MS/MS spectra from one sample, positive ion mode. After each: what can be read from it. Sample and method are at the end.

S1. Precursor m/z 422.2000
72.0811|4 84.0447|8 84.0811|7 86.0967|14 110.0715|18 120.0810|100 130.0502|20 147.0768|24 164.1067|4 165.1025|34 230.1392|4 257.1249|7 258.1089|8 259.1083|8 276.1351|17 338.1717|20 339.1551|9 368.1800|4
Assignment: Tentative composition C17H29N5NaO6+. This ion alone may not settle the call. Observed at 0.4 min.
Peaks:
  368.1800 C15H27N3NaO6+ loss of C2H2N2
  339.1551 C16H23N2O6+ loss of CH6N3Na
  338.1717 C16H24N3O5+ loss of CH5N2NaO
  276.1351 C14H18N3O3+
  259.1083 C14H15N2O3+
  258.1089 C10H16N3O5+
  257.1249 C10H17N4O4+
  165.1025 C9H13N2O+
  147.0768 C5H11N2O3+
  130.0502 C5H8NO3+
  120.0810 C8H10N+
  110.0715 C5H8N3+
  86.0967 C5H12N+
  84.0811 C5H10N+
  84.0447 C4H6NO+

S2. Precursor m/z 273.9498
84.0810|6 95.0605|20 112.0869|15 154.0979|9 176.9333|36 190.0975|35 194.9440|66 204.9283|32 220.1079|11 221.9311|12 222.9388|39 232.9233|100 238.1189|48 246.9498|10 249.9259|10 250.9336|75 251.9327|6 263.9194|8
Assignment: Reads as inorganic or metal-containing ion. Observed at 0.2 min.

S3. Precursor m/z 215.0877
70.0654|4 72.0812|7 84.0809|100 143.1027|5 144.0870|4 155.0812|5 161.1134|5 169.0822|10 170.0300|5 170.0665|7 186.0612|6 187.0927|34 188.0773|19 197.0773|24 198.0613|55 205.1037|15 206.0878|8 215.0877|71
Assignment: Losses from the precursor: NH3 to 198.0613, H2O to 197.0773, HCN to 188.0773, CO to 187.0927. Observed at 0.2 min.

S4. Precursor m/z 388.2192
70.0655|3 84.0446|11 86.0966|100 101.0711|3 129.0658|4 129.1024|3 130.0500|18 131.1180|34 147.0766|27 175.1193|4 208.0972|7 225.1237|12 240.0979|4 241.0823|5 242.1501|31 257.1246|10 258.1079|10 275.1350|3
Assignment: Tentatively Leu-Gln-Gln, CC(C)CC(N)C(=O)NC(CCC(N)=O)C(=O)NC(CCC(N)=O)C(=O)O or a related isomer (C16H29N5O6, [M+H]+). Observed at 0.3 min.
Peaks:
  258.1079 C10H16N3O5+
  257.1246 C10H17N4O4+
  242.1501 C11H20N3O3+
  241.0823 C10H13N2O5+
  225.1237 C11H17N2O3+
  208.0972 C11H14NO3+
  147.0766 C5H11N2O3+
  131.1180 C6H15N2O+
  130.0500 C5H8NO3+
  129.0658 C5H9N2O2+
  86.0966 C5H12N+
  84.0446 C4H6NO+
Chance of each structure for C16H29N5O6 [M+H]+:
  Leu-Gln-Gln, CC(C)CC(N)C(=O)NC(CCC(N)=O)C(=O)NC(CCC(N)=O)C(=O)O (18%)
  not listed (82%)

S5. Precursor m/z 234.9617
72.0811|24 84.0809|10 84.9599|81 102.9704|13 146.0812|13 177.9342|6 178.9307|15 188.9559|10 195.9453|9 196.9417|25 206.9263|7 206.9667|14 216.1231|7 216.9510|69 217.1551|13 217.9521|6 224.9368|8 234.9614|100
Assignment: Reads as inorganic or metal-containing ion. Observed at 0.2 min.

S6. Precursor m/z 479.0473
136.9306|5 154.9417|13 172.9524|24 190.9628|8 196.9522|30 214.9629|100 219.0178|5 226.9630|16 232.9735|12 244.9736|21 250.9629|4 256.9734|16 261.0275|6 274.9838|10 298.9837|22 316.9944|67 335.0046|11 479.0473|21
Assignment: Reads as inorganic or metal-containing ion. Observed at 0.3 min.

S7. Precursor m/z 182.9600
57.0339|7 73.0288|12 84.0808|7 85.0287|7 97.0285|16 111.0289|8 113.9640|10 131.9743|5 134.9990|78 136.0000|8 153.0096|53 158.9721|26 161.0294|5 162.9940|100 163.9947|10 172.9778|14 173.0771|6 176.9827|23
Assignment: No annotation. Observed at 0.2 min.

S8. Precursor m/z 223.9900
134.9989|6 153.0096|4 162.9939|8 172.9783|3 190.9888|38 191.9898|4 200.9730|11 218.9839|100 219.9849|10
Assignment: Reads as metal adduct ion. Observed at 0.2 min.

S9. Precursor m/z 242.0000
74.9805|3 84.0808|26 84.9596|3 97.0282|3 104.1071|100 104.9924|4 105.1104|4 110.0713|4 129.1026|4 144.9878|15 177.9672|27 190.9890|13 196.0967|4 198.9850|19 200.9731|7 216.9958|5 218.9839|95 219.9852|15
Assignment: Reads as inorganic or metal-containing ion. This scan alone may not settle the call. Observed at 0.2 min.

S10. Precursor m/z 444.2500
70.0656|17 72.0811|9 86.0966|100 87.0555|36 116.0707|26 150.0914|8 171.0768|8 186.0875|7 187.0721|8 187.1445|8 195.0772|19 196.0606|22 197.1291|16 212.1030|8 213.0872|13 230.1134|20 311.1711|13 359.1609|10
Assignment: Fragments with one fitting formula: 171.0768 C7H11N2O3+, 150.0914 C9H12NO+, 116.0707 C5H10NO2+, 87.0555 C3H7N2O+, 86.0966 C5H12N+, 72.0811 C4H10N+, 70.0656 C4H8N+. Ranked ion formulas (unconfirmed): C24H34N3O5+, score 0.44. Observed at 0.5 min.

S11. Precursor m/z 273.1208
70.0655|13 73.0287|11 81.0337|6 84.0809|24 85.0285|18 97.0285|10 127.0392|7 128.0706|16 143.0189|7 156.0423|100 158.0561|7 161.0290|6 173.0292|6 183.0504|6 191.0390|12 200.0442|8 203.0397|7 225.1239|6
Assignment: Fragments with one fitting formula: 127.0392 C6H7O3+, 97.0285 C5H5O2+, 85.0285 C4H5O2+, 84.0809 C5H10N+, 81.0337 C5H5O+, 73.0287 C3H5O2+, 70.0655 C4H8N+. Observed at 0.3 min.

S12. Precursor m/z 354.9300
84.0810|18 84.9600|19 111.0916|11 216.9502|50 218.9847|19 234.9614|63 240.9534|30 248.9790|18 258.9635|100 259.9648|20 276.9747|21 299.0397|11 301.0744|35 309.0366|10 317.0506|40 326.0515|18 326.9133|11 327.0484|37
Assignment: Reads as metal adduct ion. Observed at 0.2 min.

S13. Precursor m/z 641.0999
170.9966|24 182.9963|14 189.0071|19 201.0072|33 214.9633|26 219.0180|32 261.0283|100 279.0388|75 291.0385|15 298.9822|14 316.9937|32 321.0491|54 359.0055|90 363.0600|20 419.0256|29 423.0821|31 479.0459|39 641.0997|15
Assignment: Losses from the precursor: C6H10O5 to 479.0459, C12H20O10 to 316.9937. Observed at 0.3 min.

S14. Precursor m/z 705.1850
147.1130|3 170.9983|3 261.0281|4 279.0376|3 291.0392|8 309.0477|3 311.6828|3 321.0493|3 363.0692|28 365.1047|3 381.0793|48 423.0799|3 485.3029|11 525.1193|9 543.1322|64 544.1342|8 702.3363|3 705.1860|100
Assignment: Losses from the precursor: C6H10O5 to 543.1322, C6H12O6 to 525.1193, C12H20O10 to 381.0793. Observed at 0.3 min.

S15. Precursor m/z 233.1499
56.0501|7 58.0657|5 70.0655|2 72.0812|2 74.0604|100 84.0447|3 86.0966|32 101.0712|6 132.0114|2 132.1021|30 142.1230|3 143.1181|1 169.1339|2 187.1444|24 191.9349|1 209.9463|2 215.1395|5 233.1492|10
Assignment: Likely formula C10H20N2O4 ([M+H]+, ion C10H21N2O4+). Observed at 0.5 min.
Peaks:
  233.1492 precursor
  215.1395 C10H19N2O3+ loss of H2O
  187.1444 C9H19N2O2+ loss of CH2O2
  132.1021 C6H14NO2+
  101.0712 C4H9N2O+
  86.0966 C5H12N+
  74.0604 C3H8NO+
  58.0657 C3H8N+
  56.0501 C3H6N+
Chance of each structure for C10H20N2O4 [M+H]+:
  Threonylleucine, CC(C)CC(NC(=O)C(N)C(C)O)C(=O)O (30%)
  Thr-Ile, CCC(C)C(NC(=O)C(N)C(C)O)C(=O)O (10%)
  not listed (60%)

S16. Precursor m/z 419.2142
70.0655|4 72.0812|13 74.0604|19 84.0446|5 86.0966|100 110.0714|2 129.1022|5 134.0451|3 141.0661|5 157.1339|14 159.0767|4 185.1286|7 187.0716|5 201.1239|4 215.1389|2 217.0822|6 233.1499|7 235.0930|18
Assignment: Tentative composition C17H31N4O8+. Observed at 0.5 min.
Peaks:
  235.0930 C8H15N2O6+
  233.1499 C10H21N2O4+
  217.0822 C8H13N2O5+
  201.1239 C9H17N2O3+
  187.0716 C7H11N2O4+
  185.1286 C9H17N2O2+
  159.0767 C6H11N2O3+
  157.1339 C8H17N2O+
  141.0661 C6H9N2O2+
  129.1022 C6H13N2O+
  86.0966 C5H12N+
  84.0446 C4H6NO+
  74.0604 C3H8NO+
  72.0812 C4H10N+
  70.0655 C4H8N+

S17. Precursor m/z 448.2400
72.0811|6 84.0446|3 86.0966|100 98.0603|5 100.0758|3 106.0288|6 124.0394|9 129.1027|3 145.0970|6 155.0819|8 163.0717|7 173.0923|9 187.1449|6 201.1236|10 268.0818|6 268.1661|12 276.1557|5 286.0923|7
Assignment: Tentative composition C18H34N5O8+. This ion alone may not settle the call. Observed at 0.5 min.
Peaks:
  286.0923 C12H16NO7+
  276.1557 C11H22N3O5+
  268.1661 C13H22N3O3+
  201.1236 C9H17N2O3+
  187.1449 C9H19N2O2+
  173.0923 C7H13N2O3+
  163.0717 C5H11N2O4+
  155.0819 C7H11N2O2+
  145.0970 C6H13N2O2+
  124.0394 C6H6NO2+
  106.0288 C6H4NO+
  98.0603 C5H8NO+
  86.0966 C5H12N+
  72.0811 C4H10N+

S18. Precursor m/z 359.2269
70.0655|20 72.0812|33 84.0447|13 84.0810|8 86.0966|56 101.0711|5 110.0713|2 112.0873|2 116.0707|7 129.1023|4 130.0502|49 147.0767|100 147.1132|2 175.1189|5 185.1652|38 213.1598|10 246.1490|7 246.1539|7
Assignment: Tentatively Leu-Val-Gln, CC(C)CC(N)C(=O)NC(C(=O)NC(CCC(N)=O)C(=O)O)C(C)C or a related isomer (C16H30N4O5, [M+H]+). Observed at 0.4 min.
Peaks:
  246.1490 C15H20NO2+
  213.1598 C11H21N2O2+
  185.1652 C10H21N2O+
  175.1189 C6H15N4O2+
  147.0767 C5H11N2O3+
  130.0502 C5H8NO3+
  116.0707 C5H10NO2+
  101.0711 C4H9N2O+
  86.0966 C5H12N+
  84.0810 C5H10N+
  84.0447 C4H6NO+
  72.0812 C4H10N+
  70.0655 C4H8N+

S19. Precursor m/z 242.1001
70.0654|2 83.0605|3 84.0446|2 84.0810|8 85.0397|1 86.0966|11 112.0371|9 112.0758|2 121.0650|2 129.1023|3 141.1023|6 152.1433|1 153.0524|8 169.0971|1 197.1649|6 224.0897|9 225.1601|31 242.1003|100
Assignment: Composition C9H17NNaO5+; not identified further. Observed at 0.5 min.

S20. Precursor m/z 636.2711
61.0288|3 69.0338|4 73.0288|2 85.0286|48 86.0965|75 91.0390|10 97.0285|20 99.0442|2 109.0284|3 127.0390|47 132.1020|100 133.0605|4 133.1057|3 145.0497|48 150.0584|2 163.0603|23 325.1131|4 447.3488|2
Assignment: Fragments with one fitting formula: 132.1020 C6H14NO2+, 127.0390 C6H7O3+, 97.0285 C5H5O2+, 91.0390 C3H7O3+, 86.0965 C5H12N+, 85.0286 C4H5O2+. Ranked ion formulas (unconfirmed): C37H38N3O7+, score 0.09. Observed at 0.4 min.

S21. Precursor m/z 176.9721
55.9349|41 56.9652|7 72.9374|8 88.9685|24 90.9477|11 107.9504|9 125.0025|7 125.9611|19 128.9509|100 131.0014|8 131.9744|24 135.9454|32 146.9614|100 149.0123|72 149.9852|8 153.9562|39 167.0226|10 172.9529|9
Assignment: Reads as inorganic or metal-containing ion. Observed at 0.1 min.

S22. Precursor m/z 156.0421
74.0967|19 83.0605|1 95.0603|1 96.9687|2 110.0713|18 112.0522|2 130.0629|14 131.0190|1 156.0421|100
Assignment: Reads as inorganic or metal-containing ion. This scan alone may not settle the call. Observed at 0.2 min.

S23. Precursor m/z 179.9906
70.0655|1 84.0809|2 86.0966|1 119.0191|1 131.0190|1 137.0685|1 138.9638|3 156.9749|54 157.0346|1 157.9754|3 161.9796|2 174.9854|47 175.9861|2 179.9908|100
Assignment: Reads as inorganic or metal-containing ion. Observed at 0.2 min.

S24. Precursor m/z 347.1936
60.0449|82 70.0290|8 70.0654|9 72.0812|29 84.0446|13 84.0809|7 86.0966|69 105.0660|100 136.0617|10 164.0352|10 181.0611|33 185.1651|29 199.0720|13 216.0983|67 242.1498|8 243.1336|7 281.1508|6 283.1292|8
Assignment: Likely formula C14H26N4O6 ([M+H]+, ion C14H27N4O6+). Class: Carboxylic acids and derivatives. Observed at 0.6 min.
Peaks:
  283.1292 C13H19N2O5+ loss of CH8N2O
  243.1336 C11H19N2O4+
  242.1498 C11H20N3O3+
  216.0983 C8H14N3O4+
  199.0720 C8H11N2O4+
  185.1651 C10H21N2O+
  181.0611 C8H9N2O3+
  164.0352 C8H6NO3+
  105.0660 C3H9N2O2+
  86.0966 C5H12N+
  84.0809 C5H10N+
  84.0446 C4H6NO+
  72.0812 C4H10N+
  70.0654 C4H8N+
  70.0290 C3H4NO+
  60.0449 C2H6NO+
Chance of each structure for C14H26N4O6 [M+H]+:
  Ser-Gln-Leu, CC(C)CC(NC(=O)C(CCC(N)=O)NC(=O)C(N)CO)C(=O)O (27%)
  Ser-Gln-Ile, CCC(C)C(NC(=O)C(CCC(N)=O)NC(=O)C(N)CO)C(=O)O (8%)
  not listed (65%)

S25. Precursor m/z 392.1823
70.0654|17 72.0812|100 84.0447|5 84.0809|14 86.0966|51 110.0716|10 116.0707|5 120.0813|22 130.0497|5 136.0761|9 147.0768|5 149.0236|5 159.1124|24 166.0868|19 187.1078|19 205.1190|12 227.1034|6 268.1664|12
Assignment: Ranked ion formulas (unconfirmed): C19H26N3O6+, score 0.68. Top candidate: [M+H]+ of C19H25N3O6. If C19H26N3O6+: fragments: 268.1664 C13H22N3O3+, 227.1034 C10H15N2O4+, 205.1190 C8H17N2O4+, 187.1078 C8H15N2O3+, 166.0868 C9H12NO2+, 159.1124 C7H15N2O2+, 149.0236 C8H5O3+, 147.0768 C5H11N2O3+, 136.0761 C8H10NO+, 130.0497 C5H8NO3+, 120.0813 C8H10N+, 116.0707 C5H10NO2+, 110.0716 C5H8N3+, 86.0966 C5H12N+, 84.0809 C5H10N+, 84.0447 C4H6NO+, 72.0812 C4H10N+, 70.0654 C4H8N+. Observed at 0.5 min.

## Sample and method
Organism or sample type: Mus musculus
Instrument: Q Exactive
Study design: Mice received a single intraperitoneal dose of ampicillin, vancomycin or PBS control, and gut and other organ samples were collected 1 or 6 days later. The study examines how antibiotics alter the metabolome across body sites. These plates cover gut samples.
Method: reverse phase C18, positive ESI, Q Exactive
Extract: methanol-water (1:1)
Dataset: ABX 3D Mouse Plates 1-16
